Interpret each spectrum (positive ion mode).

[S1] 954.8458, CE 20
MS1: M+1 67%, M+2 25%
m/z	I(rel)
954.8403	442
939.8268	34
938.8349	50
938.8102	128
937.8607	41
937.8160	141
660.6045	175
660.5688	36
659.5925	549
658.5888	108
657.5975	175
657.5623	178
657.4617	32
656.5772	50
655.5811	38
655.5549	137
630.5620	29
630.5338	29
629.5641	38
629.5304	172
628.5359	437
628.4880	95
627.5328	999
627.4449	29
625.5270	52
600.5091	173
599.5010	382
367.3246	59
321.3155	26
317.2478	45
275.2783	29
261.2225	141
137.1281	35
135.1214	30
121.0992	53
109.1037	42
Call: Tentative composition C61H112NO6+. Class: Glycerolipids. Observed at 9.3 min.
Peaks:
- m/z 954.8403 C61H112NO6+ precursor
- m/z 660.6045 C43H80O4+•
- m/z 658.5888 C43H78O4+•
- m/z 655.5549 C42H73NO4+•
- m/z 627.5328 C41H71O4+
- m/z 317.2478 C21H33O2+
- m/z 261.2225 C18H29O+

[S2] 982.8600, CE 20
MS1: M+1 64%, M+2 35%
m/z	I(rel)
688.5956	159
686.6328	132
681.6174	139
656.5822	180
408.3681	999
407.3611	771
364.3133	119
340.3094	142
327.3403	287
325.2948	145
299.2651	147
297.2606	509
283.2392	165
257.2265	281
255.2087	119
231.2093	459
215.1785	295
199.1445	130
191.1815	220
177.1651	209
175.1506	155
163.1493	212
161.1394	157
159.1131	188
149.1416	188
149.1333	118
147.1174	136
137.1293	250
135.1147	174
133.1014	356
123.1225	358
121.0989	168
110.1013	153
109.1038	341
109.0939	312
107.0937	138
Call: Small ions: 163.1493 C12H19+, 161.1394 C6H17N4O+, 149.1333 C11H17+, 147.1174 C11H15+, 133.1014 C10H13+. Formula: undetermined. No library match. Observed at 9.3 min.

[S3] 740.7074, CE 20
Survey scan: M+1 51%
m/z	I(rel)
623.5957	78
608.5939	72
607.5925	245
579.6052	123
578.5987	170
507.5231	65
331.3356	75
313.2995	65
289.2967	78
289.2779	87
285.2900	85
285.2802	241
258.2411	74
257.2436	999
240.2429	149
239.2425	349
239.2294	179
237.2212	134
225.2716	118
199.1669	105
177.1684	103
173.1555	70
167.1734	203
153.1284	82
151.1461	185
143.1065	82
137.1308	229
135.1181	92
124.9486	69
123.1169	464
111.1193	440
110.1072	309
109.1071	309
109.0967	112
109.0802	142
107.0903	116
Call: Tentative composition C46H94NO5+. This scan alone may not settle the call. Some main peaks are unassigned, so the spectrum may be mixed. Observed at 9.3 min.

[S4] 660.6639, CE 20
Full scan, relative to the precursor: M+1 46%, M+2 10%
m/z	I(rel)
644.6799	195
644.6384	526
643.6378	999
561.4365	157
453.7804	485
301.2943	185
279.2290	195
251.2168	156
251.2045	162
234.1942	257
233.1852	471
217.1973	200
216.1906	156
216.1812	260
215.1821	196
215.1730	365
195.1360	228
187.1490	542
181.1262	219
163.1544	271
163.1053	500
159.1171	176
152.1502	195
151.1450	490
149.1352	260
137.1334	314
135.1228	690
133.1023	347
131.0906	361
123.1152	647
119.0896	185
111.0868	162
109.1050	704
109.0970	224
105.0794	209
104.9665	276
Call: Mass differences fit NH3 to 643.6378. Small ions: 159.1171 C12H15+, 137.1334 C10H17+, 133.1023 C10H13+. Formula: undetermined. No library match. Observed at 9.3 min.

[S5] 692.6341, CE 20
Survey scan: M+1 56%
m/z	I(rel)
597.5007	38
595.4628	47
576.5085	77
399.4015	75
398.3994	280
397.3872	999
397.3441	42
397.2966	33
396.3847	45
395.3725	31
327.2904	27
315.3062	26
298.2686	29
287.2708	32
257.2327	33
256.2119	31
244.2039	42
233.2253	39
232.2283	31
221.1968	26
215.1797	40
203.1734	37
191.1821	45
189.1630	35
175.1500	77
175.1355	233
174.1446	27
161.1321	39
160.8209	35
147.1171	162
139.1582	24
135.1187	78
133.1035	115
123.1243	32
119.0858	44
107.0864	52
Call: Ion formula C47H82NO2+; adduct and structure open. This scan alone may not settle the call. Some main peaks are unassigned, so the spectrum may be mixed. Observed at 9.2 min.

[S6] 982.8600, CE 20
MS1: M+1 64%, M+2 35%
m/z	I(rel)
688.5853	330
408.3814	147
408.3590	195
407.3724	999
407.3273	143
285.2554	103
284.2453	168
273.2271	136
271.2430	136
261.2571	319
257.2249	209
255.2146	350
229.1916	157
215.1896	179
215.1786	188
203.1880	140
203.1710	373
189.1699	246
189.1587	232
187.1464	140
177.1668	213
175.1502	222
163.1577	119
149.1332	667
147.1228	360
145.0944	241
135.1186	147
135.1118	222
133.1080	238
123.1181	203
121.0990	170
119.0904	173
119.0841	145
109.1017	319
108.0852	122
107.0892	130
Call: Small ions: 149.1332 C11H17+, 109.1017 C8H13+. Formula: undetermined. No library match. Observed at 9.3 min.

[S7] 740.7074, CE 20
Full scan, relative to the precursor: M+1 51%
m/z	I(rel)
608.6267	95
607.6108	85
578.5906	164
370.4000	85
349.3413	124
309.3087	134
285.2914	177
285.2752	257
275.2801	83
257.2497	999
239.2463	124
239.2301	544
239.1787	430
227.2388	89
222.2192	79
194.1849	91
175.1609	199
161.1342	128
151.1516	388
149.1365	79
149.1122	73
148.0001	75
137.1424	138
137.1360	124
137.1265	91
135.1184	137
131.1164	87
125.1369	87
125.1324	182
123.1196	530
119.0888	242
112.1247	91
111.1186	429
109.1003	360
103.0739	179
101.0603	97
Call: Tentative composition C46H94NO5+. This scan alone may not settle the call. Some main peaks are unassigned, so the spectrum may be mixed. Observed at 9.3 min.

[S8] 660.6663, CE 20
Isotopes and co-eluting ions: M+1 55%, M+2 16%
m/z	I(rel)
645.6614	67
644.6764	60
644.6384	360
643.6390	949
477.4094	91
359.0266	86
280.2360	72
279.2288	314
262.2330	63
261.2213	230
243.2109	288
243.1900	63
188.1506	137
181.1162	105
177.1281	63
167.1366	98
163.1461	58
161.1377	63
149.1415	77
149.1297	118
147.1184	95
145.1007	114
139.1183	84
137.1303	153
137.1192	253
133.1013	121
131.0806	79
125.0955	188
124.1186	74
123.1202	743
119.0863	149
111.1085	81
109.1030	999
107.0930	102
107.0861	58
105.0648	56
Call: Small ions: 133.1013 C10H13+, 119.0863 C9H11+, 107.0861 C8H11+. Formula: undetermined. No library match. Observed at 9.2 min.

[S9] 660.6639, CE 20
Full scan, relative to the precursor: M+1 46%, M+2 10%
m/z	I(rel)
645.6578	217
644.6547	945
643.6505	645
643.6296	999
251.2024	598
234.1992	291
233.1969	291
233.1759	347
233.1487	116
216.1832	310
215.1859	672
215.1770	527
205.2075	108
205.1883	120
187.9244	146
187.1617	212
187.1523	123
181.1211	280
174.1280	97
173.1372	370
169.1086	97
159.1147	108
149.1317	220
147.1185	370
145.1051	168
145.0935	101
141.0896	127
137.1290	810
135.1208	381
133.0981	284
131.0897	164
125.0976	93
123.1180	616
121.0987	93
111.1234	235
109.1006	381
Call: Tentative composition C44H86NO2+. Some main peaks are unassigned, so the spectrum may be mixed. Observed at 9.3 min.

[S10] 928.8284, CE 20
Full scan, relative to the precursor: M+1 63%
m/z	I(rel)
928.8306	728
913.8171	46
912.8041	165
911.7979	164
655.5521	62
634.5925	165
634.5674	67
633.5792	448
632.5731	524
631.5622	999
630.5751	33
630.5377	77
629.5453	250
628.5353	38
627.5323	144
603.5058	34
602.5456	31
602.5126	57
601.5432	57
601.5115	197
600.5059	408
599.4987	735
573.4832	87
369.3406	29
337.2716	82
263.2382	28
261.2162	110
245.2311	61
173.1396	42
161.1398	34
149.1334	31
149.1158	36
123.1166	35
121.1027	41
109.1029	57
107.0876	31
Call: Tentative composition C59H110NO6+. This scan alone may not settle the call. Observed at 9.3 min.

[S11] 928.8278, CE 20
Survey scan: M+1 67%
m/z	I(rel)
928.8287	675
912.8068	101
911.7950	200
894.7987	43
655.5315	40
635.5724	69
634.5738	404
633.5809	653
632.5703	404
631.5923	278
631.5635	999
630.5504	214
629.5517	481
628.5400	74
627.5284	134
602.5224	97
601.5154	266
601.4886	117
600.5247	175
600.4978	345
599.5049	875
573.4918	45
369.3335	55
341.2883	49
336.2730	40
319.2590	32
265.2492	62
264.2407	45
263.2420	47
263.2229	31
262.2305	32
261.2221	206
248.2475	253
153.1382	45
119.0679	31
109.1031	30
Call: Ion formula C59H110NO6+; adduct and structure open. Observed at 9.3 min.
Peaks:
- m/z 928.8287 C59H110NO6+ precursor
- m/z 912.8068 C58H106NO6+ (loss of CH4)
- m/z 894.7987 C58H104NO5+ (loss of CH6O)
- m/z 633.5809 C41H77O4+
- m/z 630.5504 C40H72NO4+
- m/z 629.5517 C41H73O4+
- m/z 601.4886 C38H65O5+
- m/z 600.5247 C35H70NO6+
- m/z 600.4978 C38H66NO4+
- m/z 599.5049 C39H67O4+
- m/z 573.4918 C37H65O4+
- m/z 261.2221 C18H29O+

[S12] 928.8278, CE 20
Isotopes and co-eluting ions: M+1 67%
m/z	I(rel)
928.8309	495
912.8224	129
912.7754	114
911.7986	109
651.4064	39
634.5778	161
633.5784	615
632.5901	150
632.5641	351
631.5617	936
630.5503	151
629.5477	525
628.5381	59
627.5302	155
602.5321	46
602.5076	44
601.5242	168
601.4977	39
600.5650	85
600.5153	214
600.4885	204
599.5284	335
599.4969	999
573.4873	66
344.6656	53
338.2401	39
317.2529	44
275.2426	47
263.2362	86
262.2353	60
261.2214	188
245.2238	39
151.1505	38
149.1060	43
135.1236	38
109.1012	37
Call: Ion formula C59H110NO6+; adduct and structure open. This scan alone may not settle the call. Observed at 9.3 min.

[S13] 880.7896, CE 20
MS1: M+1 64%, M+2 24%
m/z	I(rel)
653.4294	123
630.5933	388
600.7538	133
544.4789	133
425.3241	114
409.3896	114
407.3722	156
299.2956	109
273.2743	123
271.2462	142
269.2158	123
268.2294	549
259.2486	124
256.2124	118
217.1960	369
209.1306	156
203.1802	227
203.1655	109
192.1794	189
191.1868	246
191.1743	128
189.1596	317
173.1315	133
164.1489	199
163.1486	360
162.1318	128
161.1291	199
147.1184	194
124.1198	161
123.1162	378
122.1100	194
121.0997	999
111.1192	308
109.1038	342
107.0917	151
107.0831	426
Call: Small ions: 163.1486 C12H19+, 147.1184 C11H15+. Formula: undetermined. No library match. Observed at 9.3 min.

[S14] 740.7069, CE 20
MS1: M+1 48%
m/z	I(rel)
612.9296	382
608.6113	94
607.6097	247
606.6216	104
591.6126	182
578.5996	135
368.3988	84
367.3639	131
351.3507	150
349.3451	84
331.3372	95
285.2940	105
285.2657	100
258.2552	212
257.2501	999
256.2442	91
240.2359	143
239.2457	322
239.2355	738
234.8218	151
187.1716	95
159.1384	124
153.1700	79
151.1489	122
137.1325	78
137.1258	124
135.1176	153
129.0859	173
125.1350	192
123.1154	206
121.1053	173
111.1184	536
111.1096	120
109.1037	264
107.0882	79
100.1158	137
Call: Tentative composition C46H94NO5+. This scan alone may not settle the call. Some main peaks are unassigned, so the spectrum may be mixed. Observed at 9.3 min.

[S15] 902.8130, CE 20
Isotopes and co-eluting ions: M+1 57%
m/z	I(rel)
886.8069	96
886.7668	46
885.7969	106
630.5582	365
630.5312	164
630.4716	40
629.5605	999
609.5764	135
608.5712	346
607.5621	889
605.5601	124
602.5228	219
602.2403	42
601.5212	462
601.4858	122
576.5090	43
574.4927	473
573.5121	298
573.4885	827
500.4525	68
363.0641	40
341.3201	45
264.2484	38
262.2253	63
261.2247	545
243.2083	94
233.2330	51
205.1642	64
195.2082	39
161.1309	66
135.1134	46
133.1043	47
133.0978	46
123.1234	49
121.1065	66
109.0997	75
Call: Ion formula C57H108NO6+; adduct and structure open. This scan alone may not settle the call. Observed at 9.3 min.
Peaks:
- m/z 885.7969 C57H105O6+ (loss of NH3)
- m/z 630.5582 C41H74O4+•
- m/z 601.5212 C39H69O4+
- m/z 573.5121 C34H69O6+
- m/z 573.4885 C37H65O4+
- m/z 341.3201 C25H41+

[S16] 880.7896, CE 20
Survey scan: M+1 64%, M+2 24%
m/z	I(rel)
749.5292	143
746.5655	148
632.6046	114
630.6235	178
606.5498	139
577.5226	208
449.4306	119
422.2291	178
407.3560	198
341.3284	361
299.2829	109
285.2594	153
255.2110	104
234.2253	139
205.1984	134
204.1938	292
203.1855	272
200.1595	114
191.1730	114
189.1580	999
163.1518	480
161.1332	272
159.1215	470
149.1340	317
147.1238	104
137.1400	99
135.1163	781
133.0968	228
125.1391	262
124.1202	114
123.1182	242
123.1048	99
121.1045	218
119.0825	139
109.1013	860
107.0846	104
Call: Small ions: 161.1332 C12H17+, 149.1340 C11H17+, 147.1238 C5H15N4O+, 133.0968 C5H13N2O2+, 109.1013 C8H13+. Formula: undetermined. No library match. Observed at 9.3 min.

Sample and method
Listed for the study as a whole: Arabidopsis thaliana, Oryza sativa, Solanum melongena, blank sample
Acquired on: Waters XEVO-G2QTOF
Study: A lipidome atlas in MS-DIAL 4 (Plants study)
